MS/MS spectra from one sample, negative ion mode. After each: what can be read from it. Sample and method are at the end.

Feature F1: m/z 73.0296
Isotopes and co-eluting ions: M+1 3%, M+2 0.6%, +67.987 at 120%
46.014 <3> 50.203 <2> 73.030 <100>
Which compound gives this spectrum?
The ion is C3H5O2-. This scan alone may not settle the call. Retention time: 2.6 min. Collision energy 77.

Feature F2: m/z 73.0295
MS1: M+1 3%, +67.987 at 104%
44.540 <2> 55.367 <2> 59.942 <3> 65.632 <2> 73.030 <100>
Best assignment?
The ion is C3H5O2-. This scan alone may not settle the call. Retention time: 2.6 min. Collision energy 77.

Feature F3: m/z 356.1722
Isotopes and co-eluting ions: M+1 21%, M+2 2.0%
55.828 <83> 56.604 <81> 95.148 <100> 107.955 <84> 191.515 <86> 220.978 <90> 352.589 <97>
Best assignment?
Best ion formula, uncertain: C17H26NO7-. This scan alone may not settle the call. Some main peaks are unassigned, so the spectrum may be mixed. Retention time: 2.6 min. Collision energy 77.

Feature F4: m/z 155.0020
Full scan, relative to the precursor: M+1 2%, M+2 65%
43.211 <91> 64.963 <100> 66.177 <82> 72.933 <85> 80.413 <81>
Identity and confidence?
Best ion formula, uncertain: C3H7O5S-. This scan alone may not settle the call. Some main peaks are unassigned, so the spectrum may be mixed. Retention time: 2.6 min. Collision energy 77.

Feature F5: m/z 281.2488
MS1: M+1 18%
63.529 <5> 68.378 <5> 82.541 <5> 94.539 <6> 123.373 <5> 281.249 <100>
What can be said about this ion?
The ion is C18H33O2-. This scan alone may not settle the call. Retention time: 2.5 min. Collision energy 77.

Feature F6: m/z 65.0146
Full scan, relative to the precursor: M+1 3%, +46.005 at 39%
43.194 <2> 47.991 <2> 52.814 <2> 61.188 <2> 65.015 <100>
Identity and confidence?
The ion is C3HN2-. This scan alone may not settle the call. Retention time: 2.5 min. Collision energy 77.

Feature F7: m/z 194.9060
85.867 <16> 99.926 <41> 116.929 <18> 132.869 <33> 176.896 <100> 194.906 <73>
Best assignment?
Likely inorganic or metal-containing ion. This scan alone may not settle the call. Retention time: 2.5 min. Collision energy 77.

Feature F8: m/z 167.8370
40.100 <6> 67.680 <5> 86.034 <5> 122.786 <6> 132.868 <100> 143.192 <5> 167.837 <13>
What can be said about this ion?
Likely inorganic or metal-containing ion. This scan alone may not settle the call. Retention time: 2.7 min. Collision energy 77.

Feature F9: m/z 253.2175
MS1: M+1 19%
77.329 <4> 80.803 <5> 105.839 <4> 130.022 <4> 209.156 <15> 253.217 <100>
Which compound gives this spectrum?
The ion is C16H29O2-. This scan alone may not settle the call. Retention time: 2.6 min. Collision energy 77.

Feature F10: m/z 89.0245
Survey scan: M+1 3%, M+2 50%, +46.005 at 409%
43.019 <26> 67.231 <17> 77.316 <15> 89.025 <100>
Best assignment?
The ion is C3H5O3-. This scan alone may not settle the call. Retention time: 2.6 min. Collision energy 77.

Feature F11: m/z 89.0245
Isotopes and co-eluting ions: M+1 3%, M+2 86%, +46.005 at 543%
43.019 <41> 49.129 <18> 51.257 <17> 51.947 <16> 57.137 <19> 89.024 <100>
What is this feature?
The ion is C3H5O3-. This scan alone may not settle the call. Retention time: 2.6 min. Collision energy 77.

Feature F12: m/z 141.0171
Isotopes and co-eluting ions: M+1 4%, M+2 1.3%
59.014 <100> [C2H3O2- loss of C2H3NaO2]
Best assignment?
Best ion formula, uncertain: C4H6NaO4-. This ion alone may not settle the call. Retention time: 2.6 min. Collision energy 77.

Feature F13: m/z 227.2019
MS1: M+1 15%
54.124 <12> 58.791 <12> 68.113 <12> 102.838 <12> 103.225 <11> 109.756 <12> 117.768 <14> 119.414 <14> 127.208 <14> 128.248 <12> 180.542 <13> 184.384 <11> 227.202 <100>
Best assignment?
The ion is C14H27O2-. This scan alone may not settle the call. Some main peaks are unassigned, so the spectrum may be mixed. Retention time: 2.6 min. Collision energy 77.

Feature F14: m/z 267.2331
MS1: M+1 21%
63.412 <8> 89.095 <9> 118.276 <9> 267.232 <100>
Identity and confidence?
Best ion formula, uncertain: C17H31O2-. This scan alone may not settle the call. Retention time: 2.6 min. Collision energy 77.

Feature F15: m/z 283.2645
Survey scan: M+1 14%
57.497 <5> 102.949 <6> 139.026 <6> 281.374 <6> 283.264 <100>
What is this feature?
The ion is C18H35O2-. This scan alone may not settle the call. Retention time: 2.6 min. Collision energy 77.

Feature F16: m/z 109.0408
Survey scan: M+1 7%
42.254 <24> 43.477 <24> 51.778 <22> 64.244 <29> 67.030 <100> [C3H3N2- loss of C2H2O] 82.030 <42> [C4H4NO- loss of HCN] 109.041 <80> [C5H5N2O- (precursor)]
Annotation?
Ion C5H5N2O-, likely [M-H]- of C5H6N2O; structure open. Retention time: 2.6 min. Collision energy 77.
Candidates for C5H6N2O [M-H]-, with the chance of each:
N-[(Z)-2-cyanoethenyl]acetamide, CC(=O)NC=CC#N 36%
N-(1-cyanoethenyl)acetamide, C=C(C#N)NC(C)=O 12%
1-Acetylimidazole, CC(=O)n1ccnc1 4%
other 48%

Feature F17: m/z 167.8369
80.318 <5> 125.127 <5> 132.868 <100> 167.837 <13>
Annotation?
Likely inorganic or metal-containing ion. This scan alone may not settle the call. Retention time: 2.6 min. Collision energy 77.

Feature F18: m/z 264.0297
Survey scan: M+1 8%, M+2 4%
79.957 <83> 95.036 <13> [C2H7O4-] 95.952 <100> 96.960 <26> [HO4S- hydrogen sulfate] 264.030 <40> [C7H10N3O6S- (precursor)]
Identity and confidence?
Likely Avibactam, NC(=O)C1CCC2CN1C(=O)N2OS(=O)(=O)O (C7H11N3O6S, [M-H]-). Retention time: 2.6 min. Collision energy 77.
Candidates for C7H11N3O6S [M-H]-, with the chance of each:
Avibactam, NC(=O)C1CCC2CN1C(=O)N2OS(=O)(=O)O 80%
other 20%

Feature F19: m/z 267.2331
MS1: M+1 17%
59.014 <11> [C2H3O2-] 222.384 <8> 267.233 <100> [C17H31O2- (precursor)]
Identity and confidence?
The ion is C17H31O2-. This scan alone may not settle the call. Retention time: 2.6 min. Collision energy 77.

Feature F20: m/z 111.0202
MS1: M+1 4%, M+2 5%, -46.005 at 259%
41.999 <100> [CNO- loss of C3H3NO] 43.795 <9> 47.301 <9> 54.787 <11> 111.020 <63> [C4H3N2O2- (precursor)]
What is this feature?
The ion is C4H3N2O2-. This scan alone may not settle the call. Retention time: 2.5 min. Collision energy 77.

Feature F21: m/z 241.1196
56.940 <14> 195.050 <18> 197.130 <100> [C10H17N2O2- loss of CO2] 241.120 <56> [C11H17N2O4- (precursor)]
Best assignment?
Ion C11H17N2O4-, likely [M-H]- of C11H18N2O4; structure open. The spectrum may be mixed. Retention time: 2.6 min. Collision energy 77.
Candidates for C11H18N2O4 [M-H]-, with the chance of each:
CC=C(NC(=O)C(NC=O)C(C)CC)C(=O)O (in silico) 7%
Pyroglutamylleucine, CC(C)CC(NC(=O)C1CCC(=O)N1)C(=O)O 6%
CC(C)CC1NC(=O)C(CCC(=O)O)NC1=O 3%
other 84%

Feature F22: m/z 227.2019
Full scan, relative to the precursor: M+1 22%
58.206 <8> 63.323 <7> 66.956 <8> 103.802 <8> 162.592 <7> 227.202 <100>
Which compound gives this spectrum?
The ion is C14H27O2-. This scan alone may not settle the call. Retention time: 2.6 min. Collision energy 77.

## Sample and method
Instrument: Thermo Orbitrap Exploris 240
Sample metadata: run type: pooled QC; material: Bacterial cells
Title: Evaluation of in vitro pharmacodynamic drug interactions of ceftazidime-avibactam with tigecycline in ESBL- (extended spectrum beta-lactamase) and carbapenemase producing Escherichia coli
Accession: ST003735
